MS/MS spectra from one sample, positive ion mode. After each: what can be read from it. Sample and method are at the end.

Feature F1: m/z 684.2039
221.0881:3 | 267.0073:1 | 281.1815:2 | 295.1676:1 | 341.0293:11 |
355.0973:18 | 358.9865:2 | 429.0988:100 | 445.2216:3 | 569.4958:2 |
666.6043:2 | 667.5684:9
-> Likely siloxane background ion. A better scan would help confirm this. Estimated probability 0.93. RT 1304 s.

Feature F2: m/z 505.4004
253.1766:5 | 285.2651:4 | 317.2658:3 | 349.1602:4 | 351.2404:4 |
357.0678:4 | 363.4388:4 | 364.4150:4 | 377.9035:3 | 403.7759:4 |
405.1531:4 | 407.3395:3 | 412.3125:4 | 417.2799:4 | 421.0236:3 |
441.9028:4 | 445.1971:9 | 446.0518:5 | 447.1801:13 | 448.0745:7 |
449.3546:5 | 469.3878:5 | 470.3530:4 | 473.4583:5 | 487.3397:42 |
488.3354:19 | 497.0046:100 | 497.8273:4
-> Ion formula probably C30H53N2O4+. A better scan would help confirm this. Much of the strong signal is not assigned to this ion. RT 1331 s.

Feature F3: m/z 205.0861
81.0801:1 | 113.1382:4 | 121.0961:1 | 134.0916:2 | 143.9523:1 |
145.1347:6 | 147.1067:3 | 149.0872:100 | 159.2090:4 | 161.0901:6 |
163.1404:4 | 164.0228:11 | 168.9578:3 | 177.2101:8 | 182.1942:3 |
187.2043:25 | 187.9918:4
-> Ion formula probably C12H13O3+. A better scan would help confirm this. Much of the strong signal is not assigned to this ion. RT 1316 s.

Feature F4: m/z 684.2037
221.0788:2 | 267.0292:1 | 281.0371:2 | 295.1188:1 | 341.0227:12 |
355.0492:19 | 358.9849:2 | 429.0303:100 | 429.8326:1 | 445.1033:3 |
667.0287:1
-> Likely siloxane background ion. A better scan would help confirm this. Estimated probability 0.93. RT 1295 s.

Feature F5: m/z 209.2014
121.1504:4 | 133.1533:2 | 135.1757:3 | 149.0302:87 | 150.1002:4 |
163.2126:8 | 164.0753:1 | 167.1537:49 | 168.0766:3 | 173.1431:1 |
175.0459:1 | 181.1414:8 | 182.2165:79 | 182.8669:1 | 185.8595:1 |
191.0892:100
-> Ion formula C13H25N2+; adduct and structure open. A better scan would help confirm this. Much of the strong signal is not assigned to this ion. RT 1339 s.

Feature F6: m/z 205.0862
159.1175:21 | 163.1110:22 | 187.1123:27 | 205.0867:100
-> Ion formula probably C12H13O3+. RT 1335 s.

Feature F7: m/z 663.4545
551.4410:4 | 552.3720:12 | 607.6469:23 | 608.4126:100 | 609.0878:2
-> Likely Tris(2,4-di-tert-butylphenyl)phosphate, CC(C)(C)c1ccc(OP(=O)(Oc2ccc(C(C)(C)C)cc2C(C)(C)C)Oc2ccc(C(C)(C)C)cc2C(C)(C)C)c(C(C)(C)C)c1 (C42H63O4P, [M+H]+). Likely class: Organic phosphoric acids and derivatives. A better scan would help confirm this. Estimated probability 0.78. RT 1265 s.
Ranked candidates for C42H63O4P [M+H]+: Tris(2,4-di-tert-butylphenyl)phosphate, CC(C)(C)c1ccc(OP(=O)(Oc2ccc(C(C)(C)C)cc2C(C)(C)C)Oc2ccc(C(C)(C)C)cc2C(C)(C)C)c(C(C)(C)C)c1, p=78% | other, p=22%

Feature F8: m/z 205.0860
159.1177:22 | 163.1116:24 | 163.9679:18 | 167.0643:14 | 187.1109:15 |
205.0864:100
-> Ion formula C12H13O3+; adduct and structure open. A better scan would help confirm this. RT 1283 s.

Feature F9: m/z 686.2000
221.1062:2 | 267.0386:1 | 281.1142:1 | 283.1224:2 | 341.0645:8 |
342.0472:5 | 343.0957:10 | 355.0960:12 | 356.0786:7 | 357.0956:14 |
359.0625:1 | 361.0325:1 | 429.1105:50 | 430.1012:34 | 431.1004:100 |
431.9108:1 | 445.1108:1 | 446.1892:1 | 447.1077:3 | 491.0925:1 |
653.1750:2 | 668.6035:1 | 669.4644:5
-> Likely siloxane background ion. A better scan would help confirm this. Estimated probability 0.93. RT 1298 s.

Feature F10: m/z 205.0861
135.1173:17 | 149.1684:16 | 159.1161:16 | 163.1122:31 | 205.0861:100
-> Ion formula probably C12H13O3+. A better scan would help confirm this. RT 1316 s.

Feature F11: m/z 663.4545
439.2044:8 <C26H32O4P+> | 440.2073:12 | 495.2675:45 <C30H40O4P+> | 496.2703:100 | 551.3293:22 <C34H48O4P+> |
552.3328:80 | 607.3925:3 | 608.3959:22
-> Likely Tris(2,4-di-tert-butylphenyl)phosphate, CC(C)(C)c1ccc(OP(=O)(Oc2ccc(C(C)(C)C)cc2C(C)(C)C)Oc2ccc(C(C)(C)C)cc2C(C)(C)C)c(C(C)(C)C)c1 (C42H63O4P, [M+H]+). Likely class: Organic phosphoric acids and derivatives. Estimated probability 0.81. RT 1265 s.
Ranked candidates for C42H63O4P [M+H]+: Tris(2,4-di-tert-butylphenyl)phosphate, CC(C)(C)c1ccc(OP(=O)(Oc2ccc(C(C)(C)C)cc2C(C)(C)C)Oc2ccc(C(C)(C)C)cc2C(C)(C)C)c(C(C)(C)C)c1, p=81% | other, p=19%

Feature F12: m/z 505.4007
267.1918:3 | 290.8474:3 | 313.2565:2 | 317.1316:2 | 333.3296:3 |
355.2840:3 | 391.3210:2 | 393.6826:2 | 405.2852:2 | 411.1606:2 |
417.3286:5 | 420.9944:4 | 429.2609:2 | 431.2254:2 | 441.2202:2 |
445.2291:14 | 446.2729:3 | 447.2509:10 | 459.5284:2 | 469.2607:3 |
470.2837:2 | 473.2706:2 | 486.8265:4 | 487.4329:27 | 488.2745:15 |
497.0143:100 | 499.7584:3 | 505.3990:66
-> Ion formula probably C30H53N2O4+. A better scan would help confirm this. Much of the strong signal is not assigned to this ion. RT 1301 s.

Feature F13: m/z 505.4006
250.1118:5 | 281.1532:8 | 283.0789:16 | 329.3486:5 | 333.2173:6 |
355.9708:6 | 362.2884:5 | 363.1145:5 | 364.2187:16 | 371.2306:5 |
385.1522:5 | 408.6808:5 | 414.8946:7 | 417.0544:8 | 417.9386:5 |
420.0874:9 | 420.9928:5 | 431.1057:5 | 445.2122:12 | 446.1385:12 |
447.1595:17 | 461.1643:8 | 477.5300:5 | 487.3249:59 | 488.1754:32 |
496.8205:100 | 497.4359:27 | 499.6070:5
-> Ion formula probably C30H53N2O4+. A better scan would help confirm this. Much of the strong signal is not assigned to this ion. RT 1292 s.

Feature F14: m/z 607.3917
383.1418:2 | 439.2046:23 <C26H32O4P+> | 495.2672:100 <C30H40O4P+> | 551.3293:25 <C34H48O4P+ (C4H8 lost)> | 607.3941:2 <C38H56O4P+ precursor>
-> C38H56O4P+; most likely C38H55O4P as [M+H]+. No structure assigned. Likely class: Organic phosphoric acids and derivatives. Estimated probability 0.88. RT 1269 s.
Ranked candidates for C38H55O4P [M+H]+: CC(C)(C)c1ccc(OP(=O)(Oc2ccc(C(C)(C)C)cc2C(C)(C)C)Oc2ccc(C(C)(C)C)cc2C(C)(C)C)cc1 (in silico), p=16% | (2-tert-butylphenyl) bis(2,4-ditert-butylphenyl) phosphate, CC(C)(C)c1ccc(OP(=O)(Oc2ccccc2C(C)(C)C)Oc2ccc(C(C)(C)C)cc2C(C)(C)C)c(C(C)(C)C)c1, p=4% | other, p=80%

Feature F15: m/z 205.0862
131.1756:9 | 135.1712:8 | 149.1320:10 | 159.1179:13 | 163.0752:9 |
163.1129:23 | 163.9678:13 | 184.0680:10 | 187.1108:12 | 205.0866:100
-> Ion formula probably C12H13O3+. A better scan would help confirm this. RT 1305 s.

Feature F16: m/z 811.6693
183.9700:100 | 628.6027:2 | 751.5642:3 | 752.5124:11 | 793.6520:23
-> Ion formula probably C47H92N2O6P+. A better scan would help confirm this. Much of the strong signal is not assigned to this ion. RT 1324 s.

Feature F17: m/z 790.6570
262.2900:37 | 264.2770:5 | 366.3803:1 | 598.6034:4 | 610.5923:100 <C42H76NO+> |
611.2576:2 | 612.6066:12 <C42H78NO+> | 628.6147:37 | 790.6551:5 <C48H88NO7+ precursor>
-> Ion formula probably C48H88NO7+. A better scan would help confirm this. Estimated probability 0.78. RT 1345 s.

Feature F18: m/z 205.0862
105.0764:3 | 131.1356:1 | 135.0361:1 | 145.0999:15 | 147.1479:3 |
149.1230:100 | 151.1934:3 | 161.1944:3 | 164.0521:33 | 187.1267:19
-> Ion formula probably C12H13O3+. A better scan would help confirm this. Much of the strong signal is not assigned to this ion. RT 1336 s.

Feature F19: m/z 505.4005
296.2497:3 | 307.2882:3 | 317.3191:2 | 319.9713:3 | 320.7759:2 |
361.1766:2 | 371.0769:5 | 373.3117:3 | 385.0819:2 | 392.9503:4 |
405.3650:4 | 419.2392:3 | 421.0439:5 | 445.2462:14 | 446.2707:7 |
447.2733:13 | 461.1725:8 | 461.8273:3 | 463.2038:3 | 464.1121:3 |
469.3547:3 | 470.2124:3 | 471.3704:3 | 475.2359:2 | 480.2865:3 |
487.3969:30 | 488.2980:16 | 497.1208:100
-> Ion formula probably C30H53N2O4+. A better scan would help confirm this. RT 1281 s.

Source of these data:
Organism or sample type: Homo sapiens
Acquired on: LTQ Velos ETD
This injection: material: cerebrospinal fluid; method: LC-MS/MS lipidomics, positive mode; clinical group: reference population, no known metabolic disease
Data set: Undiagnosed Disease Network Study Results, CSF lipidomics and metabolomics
